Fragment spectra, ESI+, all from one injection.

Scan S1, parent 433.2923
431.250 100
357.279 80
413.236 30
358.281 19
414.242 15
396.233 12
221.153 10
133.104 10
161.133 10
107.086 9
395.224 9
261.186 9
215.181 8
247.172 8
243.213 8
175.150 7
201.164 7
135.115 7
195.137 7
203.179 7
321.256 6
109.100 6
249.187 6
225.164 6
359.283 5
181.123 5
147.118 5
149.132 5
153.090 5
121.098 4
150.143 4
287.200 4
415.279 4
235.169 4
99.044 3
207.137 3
Composition C24H42NaO5+; not identified further. Another ion of the same compound would help confirm this. Some main peaks are unassigned, so the spectrum may be mixed. Eluted at 357 s.

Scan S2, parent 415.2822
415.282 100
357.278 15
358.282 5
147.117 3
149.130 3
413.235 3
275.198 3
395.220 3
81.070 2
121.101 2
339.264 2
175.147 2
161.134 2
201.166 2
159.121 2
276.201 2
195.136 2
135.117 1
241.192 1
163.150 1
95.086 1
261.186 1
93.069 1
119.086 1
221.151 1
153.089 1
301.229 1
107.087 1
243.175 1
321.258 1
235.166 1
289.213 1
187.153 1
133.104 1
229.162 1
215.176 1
[M+Na]+ of C24H40O4; probably Deoxycholic acid, CC(CCC(=O)O)C1CCC2C3CCC4CC(O)CCC4(C)C3CC(O)C12C or a near isomer. Class: Steroids and steroid derivatives. Estimated probability 0.86. Eluted at 353 s.
Ranked candidates for C24H40O4 [M+Na]+: Deoxycholic acid, CC(CCC(=O)O)C1CCC2C3CCC4CC(O)CCC4(C)C3CC(O)C12C 0.33 | CC(CCC(=O)O)C1CCC2C3CCC4CC(O)CCC4(C)C3C(O)CC12C 0.08 | CC(CCC(=O)O)C1CC(O)C2C3CCC4CC(O)CCC4(C)C3CCC12C 0.04 | Avideoxycholic acid, CC(CCC(=O)O)C1C(O)CC2C3CCC4CC(O)CCC4(C)C3CCC21C 0.04 | 1beta,3alpha-Dihydroxy-5beta-cholan-24-oic Acid, CC(CCC(=O)O)C1CCC2C3CCC4CC(O)CC(O)C4(C)C3CCC12C 0.03 | other 0.48

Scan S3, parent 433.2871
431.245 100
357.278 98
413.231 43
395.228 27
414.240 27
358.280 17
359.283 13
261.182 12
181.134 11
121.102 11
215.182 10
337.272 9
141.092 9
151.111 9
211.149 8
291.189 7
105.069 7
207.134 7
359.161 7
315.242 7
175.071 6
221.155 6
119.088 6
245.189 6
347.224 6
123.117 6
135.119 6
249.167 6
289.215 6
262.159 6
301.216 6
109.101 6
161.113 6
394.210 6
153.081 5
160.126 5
Fragments with one fitting formula: 141.092 C8H13O2+, 123.117 C9H15+, 109.101 C8H13+, 105.069 C8H9+. No confident formula. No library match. Eluted at 358 s.

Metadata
Sample origin: Bifidobacterium breve
Instrument: maXis
Run details: method: polar C18 reverse phase, positive ESI, maXis Q-ToF; medium: reinforced clostridial medium with bile salts; time: 72 h anaerobic incubation; extract: methanol; strain: Bifidobacterium breve JCP7499; material: bacterial culture
Data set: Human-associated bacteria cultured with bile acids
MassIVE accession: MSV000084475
